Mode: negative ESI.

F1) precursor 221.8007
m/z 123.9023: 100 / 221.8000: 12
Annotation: Reads as inorganic or metal-containing ion. tR 97 s. Energy setting: 77.

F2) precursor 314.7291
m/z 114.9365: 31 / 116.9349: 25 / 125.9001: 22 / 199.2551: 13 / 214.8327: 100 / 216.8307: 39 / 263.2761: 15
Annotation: Reads as inorganic or metal-containing ion. tR 97 s. Energy setting: 77.

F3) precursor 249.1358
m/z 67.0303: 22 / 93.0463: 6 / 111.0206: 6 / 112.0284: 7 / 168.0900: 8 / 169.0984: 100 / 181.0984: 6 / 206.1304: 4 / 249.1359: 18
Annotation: Tentatively Cyclo(histidyl-leucyl), CC(C)CC1NC(=O)C(Cc2cnc[nH]2)NC1=O or a related isomer (C12H18N4O2, [M-H]-). Class: Carboxylic acids and derivatives. tR 98 s. Energy setting: 77.
Peaks:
249.1359 C12H17N4O2- precursor
206.1304 C11H16N3O-
181.0984 C9H13N2O2-
169.0984 C8H13N2O2-
111.0206 C4H3N2O2-
93.0463 C5H5N2-
67.0303 C3H3N2-
Candidates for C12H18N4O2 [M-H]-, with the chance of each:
Cyclo(histidyl-leucyl), CC(C)CC1NC(=O)C(Cc2cnc[nH]2)NC1=O: 67%
other: 33%

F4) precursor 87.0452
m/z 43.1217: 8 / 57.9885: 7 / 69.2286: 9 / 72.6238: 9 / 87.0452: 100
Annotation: Best ion formula, uncertain: C4H7O2-. This scan alone may not settle the call. tR 98 s. Energy setting: 77.

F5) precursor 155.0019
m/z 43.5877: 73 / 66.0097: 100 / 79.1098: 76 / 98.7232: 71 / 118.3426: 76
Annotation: Best ion formula, uncertain: C3H7O5S-. This scan alone may not settle the call. Some main peaks are unassigned, so the spectrum may be mixed. tR 99 s. Energy setting: 77.

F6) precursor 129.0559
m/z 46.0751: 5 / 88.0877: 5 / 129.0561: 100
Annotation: Composition C6H9O3-; not identified further. This scan alone may not settle the call. tR 99 s. Energy setting: 77.

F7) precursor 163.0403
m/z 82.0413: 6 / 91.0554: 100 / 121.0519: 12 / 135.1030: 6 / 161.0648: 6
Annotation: Tentatively Phenylpyruvic acid, O=C(O)C(=O)Cc1ccccc1 (C9H8O3, [M-H]-). Class: Benzene and substituted derivatives. tR 99 s. Energy setting: 77.
Peaks:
91.0554 C7H7-
Candidates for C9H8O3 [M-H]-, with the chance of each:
Phenylpyruvic acid, O=C(O)C(=O)Cc1ccccc1: 58%
3-hydroxy-7-methyl-3H-2-benzofuran-1-one, Cc1cccc2c1C(=O)OC2O: 3%
other: 39%

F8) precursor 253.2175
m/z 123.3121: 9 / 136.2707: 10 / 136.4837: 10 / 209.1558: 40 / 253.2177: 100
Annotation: Ion C16H29O2-, likely [M-H]- of C16H30O2; structure open. This scan alone may not settle the call. tR 99 s. Energy setting: 77.
Peaks:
253.2177 C16H29O2- precursor
209.1558 C13H21O2-

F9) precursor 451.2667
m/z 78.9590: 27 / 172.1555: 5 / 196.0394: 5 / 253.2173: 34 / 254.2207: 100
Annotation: Composition C21H41NO7P-; not identified further. What was isolated is the M+1 isotope of that ion. tR 100 s. Energy setting: 77.

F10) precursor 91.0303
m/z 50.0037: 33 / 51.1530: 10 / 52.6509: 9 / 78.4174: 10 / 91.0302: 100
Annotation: Ion C5H3N2-, likely [M-H]- of C5H4N2; structure open. This scan alone may not settle the call. tR 100 s. Energy setting: 77.
Peaks:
91.0302 C5H3N2- precursor
50.0037 C3N-
Candidates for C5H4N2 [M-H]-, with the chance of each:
Pyrrole-2-carbonitrile, N#Cc1ccc[nH]1: 39%
1H-pyrrole-3-carbonitrile, N#Cc1cc[nH]c1: 9%
other: 52%

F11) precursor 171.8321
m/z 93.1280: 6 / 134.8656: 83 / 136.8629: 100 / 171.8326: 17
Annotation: Reads as inorganic or metal-containing ion. This scan alone may not settle the call. tR 101 s. Energy setting: 77.

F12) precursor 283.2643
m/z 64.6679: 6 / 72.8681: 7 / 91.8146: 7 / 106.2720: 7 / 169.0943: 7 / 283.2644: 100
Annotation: Composition C18H35O2-; not identified further. This scan alone may not settle the call. tR 101 s. Energy setting: 77.

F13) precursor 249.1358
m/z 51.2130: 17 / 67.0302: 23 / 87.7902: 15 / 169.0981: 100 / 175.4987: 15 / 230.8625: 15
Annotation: Ion C12H17N4O2-, likely [M-H]- of C12H18N4O2; structure open. tR 101 s. Energy setting: 77.
Peaks:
169.0981 C8H13N2O2-
67.0302 C3H3N2-
Candidates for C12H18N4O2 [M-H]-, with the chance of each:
Cyclo(histidyl-leucyl), CC(C)CC1NC(=O)C(Cc2cnc[nH]2)NC1=O: 43%
other: 57%

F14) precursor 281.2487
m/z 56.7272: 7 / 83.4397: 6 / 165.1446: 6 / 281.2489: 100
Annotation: Composition C18H33O2-; not identified further. This scan alone may not settle the call. tR 101 s. Energy setting: 77.

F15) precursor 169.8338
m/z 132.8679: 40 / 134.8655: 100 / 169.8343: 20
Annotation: Reads as inorganic or metal-containing ion. tR 102 s. Energy setting: 77.

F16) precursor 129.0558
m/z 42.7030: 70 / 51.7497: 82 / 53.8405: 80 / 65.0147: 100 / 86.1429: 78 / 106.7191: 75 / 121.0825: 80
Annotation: Composition C6H9O3-; not identified further. This scan alone may not settle the call. Some main peaks are unassigned, so the spectrum may be mixed. tR 103 s. Energy setting: 77.

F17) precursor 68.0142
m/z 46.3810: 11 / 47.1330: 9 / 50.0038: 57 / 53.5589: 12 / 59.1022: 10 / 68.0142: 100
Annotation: Ion C3H2NO-, likely [M-H]- of C3H3NO; structure open. This scan alone may not settle the call. tR 103 s. Energy setting: 77.
Peaks:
68.0142 C3H2NO- precursor
50.0038 C3N-
Candidates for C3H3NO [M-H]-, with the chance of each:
2-aminocycloprop-2-en-1-one, Nc1cc1=O: 13%
Propiolamide, C#CC(N)=O: 7%
2-hydroxyprop-2-enenitrile, C=C(O)C#N: 4%
other: 76%

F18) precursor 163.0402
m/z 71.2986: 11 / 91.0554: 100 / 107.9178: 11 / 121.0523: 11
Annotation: Ion C9H7O3-, likely [M-H]- of C9H8O3; structure open. tR 103 s. Energy setting: 77.
Peaks:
91.0554 C7H7-
Candidates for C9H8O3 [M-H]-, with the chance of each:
Phenylpyruvic acid, O=C(O)C(=O)Cc1ccccc1: 36%
other: 64%

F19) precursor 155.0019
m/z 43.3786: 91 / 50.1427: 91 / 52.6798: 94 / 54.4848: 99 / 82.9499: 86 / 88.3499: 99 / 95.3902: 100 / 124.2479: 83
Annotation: Best ion formula, uncertain: C3H7O5S-. This scan alone may not settle the call. Some main peaks are unassigned, so the spectrum may be mixed. tR 103 s. Energy setting: 77.

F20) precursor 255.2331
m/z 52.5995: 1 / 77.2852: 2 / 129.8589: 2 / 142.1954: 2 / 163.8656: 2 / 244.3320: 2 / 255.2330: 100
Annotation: Composition C16H31O2-; not identified further. This scan alone may not settle the call. tR 104 s. Energy setting: 77.

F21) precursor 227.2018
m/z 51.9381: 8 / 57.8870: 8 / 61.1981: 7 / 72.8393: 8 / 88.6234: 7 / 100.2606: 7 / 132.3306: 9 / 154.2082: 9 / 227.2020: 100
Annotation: Composition C14H27O2-; not identified further. This scan alone may not settle the call. tR 105 s. Energy setting: 77.

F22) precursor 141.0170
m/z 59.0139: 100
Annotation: Composition C4H6NaO4-; not identified further. This ion alone may not settle the call. tR 105 s. Energy setting: 77.
Peaks:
59.0139 C2H3O2-

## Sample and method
Species: Escherichia coli
MS platform: Thermo Orbitrap Exploris 240
Strain: clinical isolate
Dose: 4x MIC
Material: bacterial cell pellet
Time: 4 h
Dataset: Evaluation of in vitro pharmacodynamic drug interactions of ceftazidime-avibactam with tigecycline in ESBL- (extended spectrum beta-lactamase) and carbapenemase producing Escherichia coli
